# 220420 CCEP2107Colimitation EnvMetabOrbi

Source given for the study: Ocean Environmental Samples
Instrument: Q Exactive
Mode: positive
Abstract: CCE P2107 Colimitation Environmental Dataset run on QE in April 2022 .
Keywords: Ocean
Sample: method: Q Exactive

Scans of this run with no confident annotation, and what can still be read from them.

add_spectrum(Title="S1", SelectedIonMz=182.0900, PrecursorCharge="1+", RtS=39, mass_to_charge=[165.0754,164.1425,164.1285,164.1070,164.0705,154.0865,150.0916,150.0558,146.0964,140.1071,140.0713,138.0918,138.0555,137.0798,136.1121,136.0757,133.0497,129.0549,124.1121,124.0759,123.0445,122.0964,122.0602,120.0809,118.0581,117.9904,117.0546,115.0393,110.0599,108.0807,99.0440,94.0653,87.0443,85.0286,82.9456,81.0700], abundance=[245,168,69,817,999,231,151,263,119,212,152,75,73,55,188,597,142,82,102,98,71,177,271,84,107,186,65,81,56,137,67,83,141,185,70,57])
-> Low-mass fragments fit 117.0546 C5H9O3+, 99.0440 C5H7O2+, 87.0443 C4H7O2+, 85.0286 C4H5O2+. No confident formula. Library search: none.

add_spectrum(Title="S2", SelectedIonMz=337.1394, RtS=86, mass_to_charge=[337.1407,320.1584,320.1170,319.1664,319.1293,319.0914,315.0226,302.1021,301.1183,301.0847,293.1490,292.1259,291.1346,291.0977,277.1191,275.1403,275.1041,274.1306,274.0702,273.1227,273.0881,263.1019,248.0931,219.1506,217.0975,196.0970,164.0708,131.0852,124.0757,110.0602,99.0441,96.0441,93.0700,87.0443,85.0285,83.0494], abundance=[999,25,65,43,246,102,25,21,58,20,22,23,51,39,45,46,27,19,20,48,19,23,19,29,21,21,22,24,21,22,38,22,21,19,25,31], assignment=["C16H21N2O6+ precursor","","","","C16H19N2O5+","","","C16H16NO5+","C16H17N2O4+","","C15H21N2O4+","","C15H19N2O4+","C14H15N2O5+","C14H17N2O4+","C15H19N2O3+","","","","","C14H13N2O4+","","","","C12H13N2O2+","C10H14NO3+","C9H10NO2+","C10H11+","C7H10NO+","C6H8NO+","C5H7O2+","C5H6NO+","C7H9+","C4H7O2+","C4H5O2+","C5H7O+"])
-> Ion formula probably C16H21N2O6+. This scan alone may not settle the call. Confidence 0.72.

add_spectrum(Title="S3", SelectedIonMz=216.1233, PrecursorCharge="1+", RtS=89, mass_to_charge=[216.1227,198.1123,198.0762,184.0967,181.0860,180.1022,171.1127,170.0813,166.0865,156.1022,156.0655,153.0548,152.1070,152.0708,142.0864,141.0911,140.1071,140.0704,139.0755,138.0913,130.0865,128.0704,125.0599,124.0758,123.0804,113.0597,112.0757,111.0444,110.0603,104.0707,102.0551,100.0757,99.0441,98.0601,95.0858,95.0492], abundance=[999,364,321,120,115,107,114,221,126,333,202,113,100,179,228,135,98,115,160,118,215,142,208,211,217,141,196,106,156,120,126,131,135,106,104,176], assignment=["C10H18NO4+ precursor","C10H16NO3+","","C9H14NO3+","C10H13O3+","C10H14NO2+","","C8H12NO3+","C9H12NO2+","C8H14NO2+","C7H10NO3+","C8H9O3+","C9H14NO+","C8H10NO2+","C7H12NO2+","C8H13O2+","C8H14NO+","C7H10NO2+","C8H11O2+","C8H12NO+","C6H12NO2+","C6H10NO2+","C7H9O2+","C7H10NO+","C8H11O+","C6H9O2+","C6H10NO+","C6H7O2+","C6H8NO+","C4H10NO2+","C4H8NO2+","C5H10NO+","C5H7O2+","C5H8NO+","C7H11+","C6H7O+"])
-> Likely formula C10H17NO4 ([M+H]+, ion C10H18NO4+). Confidence 0.86.

add_spectrum(Title="S4", SelectedIonMz=311.1237, PrecursorCharge="1+", RtS=98, mass_to_charge=[311.1241,294.1389,294.0987,293.1487,293.1129,293.0791,276.0873,275.1375,275.1022,267.1342,266.1027,265.1184,251.1029,250.1075,249.1243,248.0920,247.1073,232.0968,231.1132,224.1282,222.1124,220.0974,208.0970,207.0789,206.1177,206.0811,204.1025,162.0909,153.1022,144.0659,136.0760,127.0391,126.0551,124.0757,122.0600,110.0600], abundance=[999,58,187,143,596,47,85,42,152,98,86,151,45,47,106,121,129,181,44,46,43,45,59,78,48,54,78,50,90,85,118,46,238,147,42,54], assignment=["C14H19N2O6+ precursor","","","","C14H17N2O5+","","C14H14NO5+","","C14H15N2O4+","C13H19N2O4+","C13H16NO5+","C13H17N2O4+","C12H15N2O4+","C13H16NO4+","C13H17N2O3+","C13H14NO4+","C13H15N2O3+","C13H14NO3+","C13H15N2O2+","C12H18NO3+","C12H16NO3+","C12H14NO3+","C11H14NO3+","","C12H16NO2+","C11H12NO3+","C12H14NO2+","C10H12NO+","C8H13N2O+","C6H10NO3+","C8H10NO+","C6H7O3+","C6H8NO2+","C7H10NO+","C7H8NO+","C6H8NO+"])
-> Likely formula C14H18N2O6 ([M+H]+, ion C14H19N2O6+). Likely class: Carboxylic acids and derivatives. Confidence 0.74.

add_spectrum(Title="S5", SelectedIonMz=208.0969, PrecursorCharge="1+", RtS=113, mass_to_charge=[208.0965,191.0339,190.1225,190.0858,190.0493,180.1012,180.0651,176.1067,176.0704,173.0809,164.1067,164.0706,163.0863,162.1275,162.0913,162.0545,159.0650,149.0598,148.1112,148.0761,147.0674,141.0549,136.0758,134.0596,133.0521,131.0701,127.0389,120.0805,113.0598,111.0443,101.0597,99.0442,97.0283,87.0442,85.0284,81.0338], abundance=[999,23,82,245,30,43,14,21,14,19,14,40,12,21,143,17,16,11,13,23,20,24,11,20,16,17,15,14,23,37,12,46,12,24,17,22], assignment=["C11H14NO3+ precursor","","","C11H12NO2+","","C10H14NO2+","C9H10NO3+","","C10H10NO2+","","C10H14NO+","C9H10NO2+","","","C10H12NO+","C9H8NO2+","","C9H9O2+","","C9H10NO+","","C7H9O3+","C8H10NO+","C8H8NO+","","C6H11O3+","C6H7O3+","C8H10N+","C6H9O2+","C6H7O2+","C5H9O2+","C5H7O2+","C5H5O2+","C4H7O2+","C4H5O2+","C5H5O+"])
-> Likely formula C11H13NO3 ([M+H]+, ion C11H14NO3+). Confidence 0.73.

add_spectrum(Title="S6", SelectedIonMz=354.1551, PrecursorCharge="1+", RtS=205, mass_to_charge=[354.1552,337.1329,337.0919,336.1454,336.1078,322.1279,319.1553,319.1201,319.0810,318.1349,318.0988,309.1433,308.1140,301.1439,301.1079,292.1180,291.1261,290.1399,290.1033,276.1186,276.0883,273.1487,273.1127,262.1086,259.0963,255.1016,245.1165,231.1012,229.1228,227.1072,201.0910,157.1016,124.0756,111.0443,99.0441,97.0286], abundance=[712,999,143,532,404,124,259,667,144,213,168,164,171,223,365,132,225,183,217,128,147,124,385,125,123,184,176,168,186,232,136,122,132,132,134,123], assignment=["C17H24NO7+ precursor","","","C17H22NO6+","","C16H20NO6+","","","","C17H20NO5+","","","C15H18NO6+","","C17H17O5+","C15H18NO5+","","C16H20NO4+","C15H16NO5+","","","","C16H17O4+","C14H16NO4+","C15H15O4+","C16H15O3+","C15H17O3+","C14H15O3+","C15H17O2+","C15H15O2+","C13H13O2+","C12H13+","C7H10NO+","C6H7O2+","C5H7O2+","C5H5O2+"])
-> Ion formula probably C17H24NO7+. Confidence 0.67.

add_spectrum(Title="S7", SelectedIonMz=317.1750, PrecursorCharge="1+", RtS=456, mass_to_charge=[317.1751,299.2006,299.1645,299.1289,271.1693,271.1332,257.1556,257.1158,243.1228,239.1458,215.1433,213.1274,211.1480,211.1125,201.1276,197.1328,189.1278,187.0602,171.1168,159.1170,159.0805,157.1013,147.1170,145.1013,143.0858,141.0548,135.0808,133.1013,121.1012,119.0857,109.1014,107.0857,105.0701,97.0649,95.0857,93.0700], abundance=[999,123,449,142,246,135,272,119,124,168,138,229,149,150,529,217,295,136,137,379,136,196,135,176,123,202,125,143,159,154,144,169,133,162,156,152], assignment=["C19H25O4+ precursor","","C19H23O3+","","C18H23O2+","C17H19O3+","","","","","C15H19O+","C15H17O+","C16H19+","C15H15O+","C14H17O+","C15H17+","C13H17O+","","C13H15+","C12H15+","C11H11O+","C12H13+","C11H15+","C11H13+","C11H11+","C7H9O3+","C9H11O+","","","C9H11+","C8H13+","C8H11+","C8H9+","C6H9O+","C7H11+","C7H9+"])
-> Ion formula C19H25O4+; adduct and structure open. This scan alone may not settle the call. Confidence 0.97.

add_spectrum(Title="S8", SelectedIonMz=263.1644, PrecursorCharge="1+", RtS=457, mass_to_charge=[263.1644,245.1539,245.1175,227.1436,221.1539,217.1587,217.1227,203.1431,203.1065,199.1483,199.1122,189.1277,189.0909,185.1323,185.0963,175.1121,171.1170,161.0964,159.1170,157.1014,149.0963,147.0803,145.1012,143.0856,137.0963,135.0806,133.1015,121.1014,119.0856,109.1014,109.0650,107.0857,105.0700,95.0857,93.0700,81.0700], abundance=[963,999,214,163,208,97,204,143,188,88,81,108,111,97,84,110,123,196,99,150,94,114,104,87,251,89,164,87,131,100,155,304,80,115,152,96], assignment=["C16H23O3+ precursor","C16H21O2+","","C16H19O+","C14H21O2+","C15H21O+","C14H17O2+","C14H19O+","C13H15O2+","C15H19+","C14H15O+","C13H17O+","C12H13O2+","C14H17+","C13H13O+","C12H15O+","C13H15+","C11H13O+","C12H15+","C12H13+","C10H13O+","C10H11O+","C11H13+","C11H11+","C9H13O+","C9H11O+","","","C9H11+","C8H13+","C7H9O+","C8H11+","C8H9+","C7H11+","C7H9+","C6H9+"])
-> [M+H-H2O]+ of C16H24O4; best candidate, uncertain: CC1CCCC=CC2CC(O)CC2C(O)C=CC(=O)O1. Confidence 0.61.
Chance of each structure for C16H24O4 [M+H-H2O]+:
61% CC1CCCC=CC2CC(O)CC2C(O)C=CC(=O)O1
39% not listed

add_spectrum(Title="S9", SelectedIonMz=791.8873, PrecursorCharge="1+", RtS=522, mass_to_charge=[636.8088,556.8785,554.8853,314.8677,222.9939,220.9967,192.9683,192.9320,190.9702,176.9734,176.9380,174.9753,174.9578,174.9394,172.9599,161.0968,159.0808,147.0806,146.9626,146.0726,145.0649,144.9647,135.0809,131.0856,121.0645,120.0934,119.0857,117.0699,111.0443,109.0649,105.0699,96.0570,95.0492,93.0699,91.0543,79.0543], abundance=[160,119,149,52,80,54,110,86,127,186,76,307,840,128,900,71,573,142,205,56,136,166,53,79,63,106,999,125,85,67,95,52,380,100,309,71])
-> Low-mass fragments fit 135.0809 C9H11O+, 131.0856 C10H11+, 121.0645 C8H9O+, 119.0857 C9H11+, 117.0699 C9H9+, 111.0443 C6H7O2+, 109.0649 C7H9O+, 105.0699 C8H9+, 95.0492 C6H7O+, 93.0699 C7H9+, 91.0543 C7H7+, 79.0543 C6H7+. Commonly read as 91.0543 (benzyl or tropylium), though other structures fit. No confident formula. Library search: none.

add_spectrum(Title="S10", SelectedIonMz=319.2270, RtS=544, mass_to_charge=[319.2269,301.2166,301.1801,301.1438,283.1692,273.1841,273.1125,259.1694,259.1342,255.1744,245.1537,241.1586,241.1226,173.1328,171.1170,163.1123,159.1170,157.1015,149.0964,147.1171,145.1013,135.0806,133.1013,131.0856,123.0805,121.1013,119.0856,114.0632,113.0598,109.1014,109.0651,107.0857,105.0700,95.0858,93.0700,81.0702], abundance=[468,436,999,299,407,518,520,367,299,363,299,360,333,394,465,290,479,462,299,339,432,304,364,313,303,453,391,512,776,430,390,501,343,439,401,539], assignment=["C20H31O3+ precursor","C20H29O2+","","","","","","C17H23O2+","","C18H23O+","C16H21O2+","C17H21O+","","C13H17+","C13H15+","C11H15O+","C12H15+","C12H13+","C10H13O+","C11H15+","C11H13+","C9H11O+","","C10H11+","C8H11O+","","C9H11+","","C6H9O2+","C8H13+","C7H9O+","C8H11+","C8H9+","C7H11+","C7H9+","C6H9+"])
-> Likely formula C20H30O3 ([M+H]+, ion C20H31O3+). Confidence 0.83.

add_spectrum(Title="S11", SelectedIonMz=450.2700, PrecursorCharge="1+", RtS=545, mass_to_charge=[433.2195,415.2485,415.2004,401.1971,397.2447,387.2170,369.2043,355.1917,273.1710,215.1273,201.1122,187.1121,175.1117,171.1171,161.0961,159.1166,157.1014,149.0965,145.1014,135.0807,133.1012,131.0856,129.0550,125.0963,123.0805,121.1012,121.0649,119.0860,111.0444,109.1012,109.0649,107.0857,95.0856,95.0493,83.0494,81.0701], abundance=[261,332,336,219,247,222,250,215,481,999,261,225,241,235,241,250,220,246,342,307,322,226,245,243,218,348,220,348,426,348,297,294,363,227,262,275], assignment=["","","","","C18H37O9+","","","","","C11H19O4+","C10H17O4+","C13H15O+","C12H15O+","C13H15+","C11H13O+","C12H15+","C12H13+","C10H13O+","C11H13+","C9H11O+","","C10H11+","C6H9O3+","C8H13O+","C8H11O+","","C8H9O+","C9H11+","C6H7O2+","C8H13+","C7H9O+","C8H11+","C7H11+","C6H7O+","C5H7O+","C6H9+"])
-> Ion formula probably C21H40NO9+. Confidence 0.57.

add_spectrum(Title="S12", SelectedIonMz=542.3900, PrecursorCharge="1+", RtS=560, mass_to_charge=[327.2014,177.1127,175.1116,161.0970,159.1173,149.0965,135.1167,135.0804,133.1012,133.0862,131.0858,123.0807,121.1013,119.0855,117.0913,109.1012,109.0649,107.0857,105.0702,101.0599,95.0857,95.0494,93.0700,89.0599,81.0704], abundance=[70,31,26,23,21,22,28,26,39,101,21,23,28,26,31,25,26,35,21,999,34,23,29,139,24], assignment=["C14H31O8+","","","","","","","","","","","","","","","","","","","C5H9O2+","","","","C4H9O2+",""])
-> Ion formula probably C26H56NO10+. Confidence 0.64.

add_spectrum(Title="S13", SelectedIonMz=335.2218, RtS=566, mass_to_charge=[335.2213,318.1798,317.2114,317.1746,300.1700,299.2011,275.1645,271.2057,257.1537,215.1432,201.1640,197.1328,177.0914,175.1119,173.1328,171.1170,161.0960,159.1171,157.1016,149.0966,147.1171,145.1014,133.1014,131.0857,123.0806,121.1013,119.0857,109.1013,109.0649,107.0857,105.0701,95.0856,95.0493,93.0700,89.0598,81.0701], abundance=[402,733,447,370,227,283,413,260,294,207,999,236,205,227,292,325,231,319,225,214,245,439,351,205,239,383,435,493,260,460,311,420,203,346,336,329], assignment=["C20H31O4+ precursor","","C20H29O3+","","","C20H27O2+","C17H23O3+","C19H27O+","C17H21O2+","C15H19O+","C15H21+","","C11H13O2+","C12H15O+","C13H17+","C13H15+","C11H13O+","C12H15+","C12H13+","C10H13O+","C11H15+","C11H13+","","C10H11+","C8H11O+","","C9H11+","C8H13+","C7H9O+","C8H11+","C8H9+","C7H11+","C6H7O+","C7H9+","","C6H9+"])
-> Likely formula C20H30O4 ([M+H]+, ion C20H31O4+). Confidence 0.85.

add_spectrum(Title="S14", SelectedIonMz=297.2426, PrecursorCharge="1+", RtS=574, mass_to_charge=[279.2322,279.1387,251.1441,247.1698,237.1277,173.1330,163.1125,159.1168,159.0813,157.1010,151.1123,149.1328,149.0966,147.1169,145.1017,135.1169,135.0806,133.1012,131.0857,123.1171,121.1012,119.0856,111.0806,109.1012,109.0647,107.0857,105.0698,99.0804,97.0649,95.0856,93.0700,91.0543,85.0649,83.0856,83.0491,81.0702], abundance=[700,392,255,370,566,276,292,301,259,283,260,274,285,410,432,639,321,662,302,457,889,554,256,738,284,811,382,363,272,999,522,265,304,326,257,947], assignment=["C18H31O2+","","","","","","C11H15O+","C12H15+","","C12H13+","C10H15O+","C11H17+","C10H13O+","C11H15+","C11H13+","C10H15+","C9H11O+","","C10H11+","C9H15+","","C9H11+","C7H11O+","C8H13+","C7H9O+","C8H11+","C8H9+","C6H11O+","C6H9O+","C7H11+","C7H9+","C7H7+","C5H9O+","C6H11+","C5H7O+","C6H9+"])
-> A weak lead: FA 18:2;O, C18H32O3, [M+H]+. Confidence 0.52.

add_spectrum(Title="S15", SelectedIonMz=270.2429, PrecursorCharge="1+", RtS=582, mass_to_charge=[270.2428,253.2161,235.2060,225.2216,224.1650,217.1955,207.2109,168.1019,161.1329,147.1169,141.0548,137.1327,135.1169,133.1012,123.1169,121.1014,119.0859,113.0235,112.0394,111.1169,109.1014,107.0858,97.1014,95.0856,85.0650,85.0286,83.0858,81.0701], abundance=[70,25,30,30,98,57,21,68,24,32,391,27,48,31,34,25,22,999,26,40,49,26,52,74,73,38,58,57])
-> Ion formula probably C16H32NO2+. Much of the strong signal is not assigned to this ion.

add_spectrum(Title="S16", SelectedIonMz=347.2584, PrecursorCharge="1+", RtS=585, mass_to_charge=[329.2114,301.1439,288.1360,287.1279,273.1119,269.1173,259.1331,255.1011,241.1225,227.1071,213.1270,213.0914,199.1117,187.1121,185.0965,177.0915,173.1323,171.1170,159.1170,157.1013,145.1013,135.0806,133.1011,131.0856,121.1012,121.0648,119.0857,115.0390,109.1013,109.0648,107.0856,105.0700,95.0856,95.0492,93.0699,81.0702], abundance=[125,999,117,140,379,165,310,173,205,496,113,167,162,135,280,127,121,123,150,141,160,180,131,121,141,133,167,363,174,129,189,129,185,168,177,159], assignment=["","","","","","","","","","","","","","C13H15O+","C13H13O+","C11H13O2+","C13H17+","C13H15+","C12H15+","C12H13+","C11H13+","C9H11O+","","C10H11+","","C8H9O+","C9H11+","C5H7O3+","C8H13+","C7H9O+","C8H11+","C8H9+","C7H11+","C6H7O+","C7H9+","C6H9+"])
-> Ion formula C22H35O3+; adduct and structure open. Another ion of the same compound would help confirm this. Confidence 0.98.

add_spectrum(Title="S17", SelectedIonMz=352.2119, RtS=586, mass_to_charge=[335.2946,335.2219,335.1848,317.2113,303.1592,299.1997,289.2163,285.1487,275.1644,271.2057,257.1539,243.2110,187.1480,173.1327,171.1171,165.1282,161.1325,159.1170,157.1015,147.1171,145.1013,135.1169,135.0803,133.1013,131.0855,123.1170,121.1012,119.0856,109.1013,109.0648,107.0856,105.0699,95.0856,93.0700,83.0857,81.0701], abundance=[675,768,365,999,571,660,644,324,370,401,358,674,329,732,221,265,256,492,229,354,375,398,230,427,252,420,514,485,643,226,500,270,860,408,370,752], assignment=["","","C19H27O5+","","C18H23O4+","","","C18H21O3+","C17H23O3+","","C17H21O2+","C18H27+","C14H19+","C13H17+","C13H15+","C11H17O+","C12H17+","C12H15+","C12H13+","C11H15+","C11H13+","C10H15+","C9H11O+","","C10H11+","C9H15+","","C9H11+","C8H13+","C7H9O+","C8H11+","C8H9+","C7H11+","C7H9+","C6H11+","C6H9+"])
-> Likely formula C19H26O5 ([M+NH4]+, ion C19H30NO5+). Confidence 0.91.

add_spectrum(Title="S18", SelectedIonMz=294.2642, PrecursorCharge="1+", RtS=595, mass_to_charge=[277.2393,277.2159,277.1798,276.2330,276.2028,259.2056,248.2018,245.1536,231.2111,171.1169,170.1177,165.1276,161.1324,159.1173,151.1116,151.0966,149.1327,147.1171,135.1171,135.0804,133.1010,133.0859,121.1012,119.0857,109.1013,109.0649,107.0856,105.0702,95.0857,95.0491,93.0699,91.0541,89.0599,85.1014,81.0702,79.0545], abundance=[190,488,96,69,167,82,154,99,73,69,218,69,95,77,174,769,125,99,115,100,130,314,164,163,134,90,209,127,165,110,232,104,999,206,180,140], assignment=["","","","","","","","","","","","","C12H17+","","C10H15O+","C6H15O4+","C11H17+","C11H15+","C10H15+","","","","","C9H11+","C8H13+","C7H9O+","C8H11+","C8H9+","C7H11+","C6H7O+","C7H9+","C7H7+","","C6H13+","C6H9+","C6H7+"])
-> [M+NH4]+ of C15H32O4; a weak lead is 2-[2-(2-nonoxyethoxy)ethoxy]ethanol, CCCCCCCCCOCCOCCOCCO or something close to it. Confidence 0.50.
Chance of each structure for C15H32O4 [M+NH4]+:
22% 2-[2-(2-nonoxyethoxy)ethoxy]ethanol, CCCCCCCCCOCCOCCOCCO
3% 2-[2-(2-nonan-2-yloxyethoxy)ethoxy]ethanol, CCCCCCCC(C)OCCOCCOCCO
75% not listed
